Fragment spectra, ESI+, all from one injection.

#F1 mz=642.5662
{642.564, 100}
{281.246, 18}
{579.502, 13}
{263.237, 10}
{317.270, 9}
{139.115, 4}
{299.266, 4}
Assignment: Ion formula probably C38H76NO6+. Estimated probability 0.62. Eluted at 187 s.
Ranked candidates for C38H72O6 [M+NH4]+: 0.07 4,7-di(decanoyloxy)octyl decanoate, CCCCCCCCCC(=O)OCCCC(CCC(C)OC(=O)CCCCCCCCC)OC(=O)CCCCCCCCC | 0.04 octyl 9,10-di(hexanoyloxy)octadecanoate, CCCCCCCCOC(=O)CCCCCCCC(OC(=O)CCCCC)C(CCCCCCCC)OC(=O)CCCCC | 0.89 not listed
Annotated peaks: 263.237 C18H31O+ | 281.246 C18H33O2+ | 317.270 C18H37O4+ | 579.502 C36H67O5+ loss of C2H9NO | 642.564 C38H76NO6+ precursor

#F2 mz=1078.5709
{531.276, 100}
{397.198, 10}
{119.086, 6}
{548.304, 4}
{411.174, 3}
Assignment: Ion formula probably C66H80NO12+. Another ion of the same compound would help confirm this. Much of the strong signal is not assigned to this ion. Eluted at 190 s.

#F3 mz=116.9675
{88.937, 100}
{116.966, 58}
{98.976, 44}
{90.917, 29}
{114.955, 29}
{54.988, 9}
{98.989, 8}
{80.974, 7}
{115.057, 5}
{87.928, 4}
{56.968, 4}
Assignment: Likely inorganic or metal-containing ion. Estimated probability 0.80. Eluted at 232 s.

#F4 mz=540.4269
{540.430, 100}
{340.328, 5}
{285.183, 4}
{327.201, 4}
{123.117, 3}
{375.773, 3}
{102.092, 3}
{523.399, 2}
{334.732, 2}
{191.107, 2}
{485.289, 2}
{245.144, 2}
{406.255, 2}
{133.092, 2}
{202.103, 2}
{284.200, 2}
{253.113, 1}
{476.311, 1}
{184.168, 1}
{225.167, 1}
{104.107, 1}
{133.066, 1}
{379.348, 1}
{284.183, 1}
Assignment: Fragments with one fitting formula: 123.117 C9H15+, 104.107 C5H14NO+, 102.092 C5H12NO+. Eluted at 238 s.

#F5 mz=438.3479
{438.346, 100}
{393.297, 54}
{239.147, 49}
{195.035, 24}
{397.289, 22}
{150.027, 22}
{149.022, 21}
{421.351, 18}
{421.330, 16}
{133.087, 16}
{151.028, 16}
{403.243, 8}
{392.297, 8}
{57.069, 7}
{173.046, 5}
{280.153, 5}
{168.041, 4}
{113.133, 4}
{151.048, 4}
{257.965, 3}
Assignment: Ion formula probably C26H46NO4+. The selected precursor is its M+2 isotope peak. Eluted at 250 s.

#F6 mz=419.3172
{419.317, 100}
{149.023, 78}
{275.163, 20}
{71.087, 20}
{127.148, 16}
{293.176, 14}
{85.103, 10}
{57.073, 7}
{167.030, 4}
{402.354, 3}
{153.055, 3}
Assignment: [M+H]+ of C26H42O4; probably Diisononyl phthalate, CC(C)CCCCCCOC(=O)c1ccccc1C(=O)OCCCCCCC(C)C or a near isomer. Likely class: Benzene and substituted derivatives. Estimated probability 0.76. Eluted at 298 s.
Ranked candidates for C26H42O4 [M+H]+: 0.76 Diisononyl phthalate, CC(C)CCCCCCOC(=O)c1ccccc1C(=O)OCCCCCCC(C)C | 0.08 Bis(3,5,5-trimethylhexyl) phthalate, CC(CCOC(=O)c1ccccc1C(=O)OCCC(C)CC(C)(C)C)CC(C)(C)C | 0.16 not listed
Annotated peaks: 71.087 C5H11+ | 127.148 C9H19+ | 149.023 C8H5O3+ | 275.163 C17H23O3+ loss of C9H20O | 293.176 C17H25O4+ loss of C9H18 | 419.317 C26H43O4+ precursor

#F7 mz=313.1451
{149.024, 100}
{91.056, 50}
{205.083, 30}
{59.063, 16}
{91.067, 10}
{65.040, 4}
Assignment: Ion formula probably C19H21O4+. A better scan would help confirm this. Eluted at 309 s.

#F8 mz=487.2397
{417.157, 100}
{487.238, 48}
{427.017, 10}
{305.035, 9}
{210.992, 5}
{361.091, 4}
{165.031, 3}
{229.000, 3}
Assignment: C24H41O6P2+; most likely C24H40O6P2 as [M+H]+. No structure assigned. Estimated probability 0.76. Eluted at 314 s.
Ranked candidates for C24H40O6P2 [M+H]+: 0.20 CC(C)(C)COP1OCC2(CO1)COP(Oc1ccc(C(C)(C)C)cc1C(C)(C)C)OC2 (in silico) | 0.80 not listed
Annotated peaks: 210.992 C5H9O5P2+ | 305.035 C11H15O6P2+ loss of C13H26 | 417.157 C19H31O6P2+ loss of C5H10 | 487.238 C24H41O6P2+ precursor

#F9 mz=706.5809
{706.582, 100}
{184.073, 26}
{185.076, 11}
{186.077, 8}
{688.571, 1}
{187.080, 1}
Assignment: Candidate ion formulas, none certain: C38H81N3O6P+ (88% of fragment height). Eluted at 360 s.

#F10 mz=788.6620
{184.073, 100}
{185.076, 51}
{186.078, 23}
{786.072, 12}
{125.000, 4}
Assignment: Ion formula probably C44H91N3O6P+. Another ion of the same compound would help confirm this. Estimated probability 0.73. Eluted at 424 s.
Annotated peaks: 125.000 C2H6O4P+

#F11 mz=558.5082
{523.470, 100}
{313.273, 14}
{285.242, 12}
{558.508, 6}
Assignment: Ion formula probably C33H68NO5+. Eluted at 448 s.
Annotated peaks: 285.242 C17H33O3+ | 313.273 C19H37O3+ | 523.470 C33H63O4+ loss of H2O + NH3 | 558.508 C33H68NO5+ precursor

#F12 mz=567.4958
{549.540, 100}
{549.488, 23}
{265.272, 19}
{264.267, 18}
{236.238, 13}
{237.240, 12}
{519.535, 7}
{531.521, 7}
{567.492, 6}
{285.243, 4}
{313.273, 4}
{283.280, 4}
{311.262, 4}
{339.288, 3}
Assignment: Ion formula C35H67O5+; adduct and structure open. Much of the strong signal is not assigned to this ion. Eluted at 454 s.

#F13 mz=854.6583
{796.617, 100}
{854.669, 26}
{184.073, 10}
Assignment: Ion formula probably C49H93NO8P+. Eluted at 456 s.
Annotated peaks: 184.073 C5H15NO4P+ | 796.617 C46H87NO7P+ loss of C3H6O | 854.669 C49H93NO8P+ precursor

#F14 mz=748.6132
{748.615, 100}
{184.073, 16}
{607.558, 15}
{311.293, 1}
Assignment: Likely the lipid PC O-34:0 (C42H86NO7P, [M+H]+). A better scan would help confirm this. Estimated probability 0.70. Eluted at 474 s.
Annotated peaks: 184.073 C5H15NO4P+ | 311.293 C20H39O2+ | 748.615 C42H87NO7P+ precursor

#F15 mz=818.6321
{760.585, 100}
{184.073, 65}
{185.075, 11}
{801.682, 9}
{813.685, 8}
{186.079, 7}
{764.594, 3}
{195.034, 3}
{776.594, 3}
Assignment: Ion formula probably C47H90NNaO6P+. Another ion of the same compound would help confirm this. Eluted at 488 s.

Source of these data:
Species: Homo sapiens
This injection: time: 3 months; method: positive mode; clinical group: stopped therapy within 6 months due to arthralgia; treatment: aromatase inhibitor therapy; material: serum
Study: Metabolomics Workbench ST000695 - GNPS - Pilot metabolomics study of aromatase inhibitor associated arthralgias
Repository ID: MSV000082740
